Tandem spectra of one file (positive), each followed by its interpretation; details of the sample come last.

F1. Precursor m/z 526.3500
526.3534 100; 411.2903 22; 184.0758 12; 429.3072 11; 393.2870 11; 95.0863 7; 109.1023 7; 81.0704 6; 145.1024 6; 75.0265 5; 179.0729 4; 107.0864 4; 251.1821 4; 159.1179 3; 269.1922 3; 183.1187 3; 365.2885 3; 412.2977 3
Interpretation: Low-mass fragments fit 159.1179 C12H15+, 107.0864 C8H11+, 95.0863 C7H11+, 81.0704 C6H9+. No formula scored well. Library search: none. tR 4.2 min.

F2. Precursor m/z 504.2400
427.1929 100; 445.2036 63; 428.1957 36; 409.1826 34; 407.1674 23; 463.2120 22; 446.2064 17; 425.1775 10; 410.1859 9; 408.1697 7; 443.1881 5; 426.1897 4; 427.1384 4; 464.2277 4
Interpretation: Formula candidates: C30H34NO6+ (score 0.10, explains 80%). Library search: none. tR 4.3 min.

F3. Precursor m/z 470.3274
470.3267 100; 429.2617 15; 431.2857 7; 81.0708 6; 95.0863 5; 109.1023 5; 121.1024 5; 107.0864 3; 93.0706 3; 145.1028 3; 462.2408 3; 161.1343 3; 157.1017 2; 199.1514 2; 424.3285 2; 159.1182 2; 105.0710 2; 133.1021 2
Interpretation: Tentative composition C29H44NO4+. Another ion of the same compound would help confirm this. tR 4.2 min.

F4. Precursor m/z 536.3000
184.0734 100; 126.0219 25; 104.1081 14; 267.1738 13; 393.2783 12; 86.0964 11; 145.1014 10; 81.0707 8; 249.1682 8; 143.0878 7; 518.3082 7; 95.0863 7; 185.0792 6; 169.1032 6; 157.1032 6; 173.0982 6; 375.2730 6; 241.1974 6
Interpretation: Low-mass fragments fit 145.1014 C11H13+, 104.1081 C5H14NO+, 95.0863 C7H11+, 86.0964 C5H12N+, 81.0707 C6H9+. No formula scored well. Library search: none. tR 4.3 min.

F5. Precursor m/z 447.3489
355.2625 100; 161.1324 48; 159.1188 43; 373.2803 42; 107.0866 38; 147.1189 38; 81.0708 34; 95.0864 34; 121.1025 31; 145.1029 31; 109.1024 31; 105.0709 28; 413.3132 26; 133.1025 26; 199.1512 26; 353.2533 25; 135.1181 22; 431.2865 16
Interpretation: Tentative composition C28H47O4+. A better scan would help confirm this. Much of the strong signal is not assigned to this ion. tR 4.3 min.

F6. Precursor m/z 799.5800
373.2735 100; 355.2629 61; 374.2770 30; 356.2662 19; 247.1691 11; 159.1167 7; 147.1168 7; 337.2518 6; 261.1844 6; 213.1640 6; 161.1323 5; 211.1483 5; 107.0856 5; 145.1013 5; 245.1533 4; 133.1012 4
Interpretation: Low-mass fragments fit 161.1323 C12H17+, 159.1167 C12H15+, 147.1168 C11H15+, 107.0856 C8H11+. No formula scored well. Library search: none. tR 4.4 min.

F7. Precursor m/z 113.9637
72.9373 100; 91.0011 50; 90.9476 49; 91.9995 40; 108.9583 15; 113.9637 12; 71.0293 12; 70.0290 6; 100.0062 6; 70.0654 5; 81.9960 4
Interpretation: Likely iron adduct ion: FeC2H4NO+. Confidence 0.97. tR 4.3 min.

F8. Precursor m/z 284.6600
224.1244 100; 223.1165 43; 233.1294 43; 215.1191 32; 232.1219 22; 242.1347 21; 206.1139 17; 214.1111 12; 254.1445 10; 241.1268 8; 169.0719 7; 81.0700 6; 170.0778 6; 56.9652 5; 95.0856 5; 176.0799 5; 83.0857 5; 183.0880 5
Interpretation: Low-mass fragments fit 81.0700 C6H9+. No formula scored well. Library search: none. tR 4.4 min.

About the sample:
Sample origin: Mus musculus
Mass spectrometer: Q Exactive
Preparation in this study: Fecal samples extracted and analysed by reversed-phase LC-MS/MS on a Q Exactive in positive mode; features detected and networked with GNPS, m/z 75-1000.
Run details: health: obstructive sleep apnea model; genotype: Ldlr knockout; time: age 13.5 weeks; method: RPLC positive mode Q Exactive; material: feces; medium: high-fat diet; treatment: intermittent hypoxia and hypercapnia
Data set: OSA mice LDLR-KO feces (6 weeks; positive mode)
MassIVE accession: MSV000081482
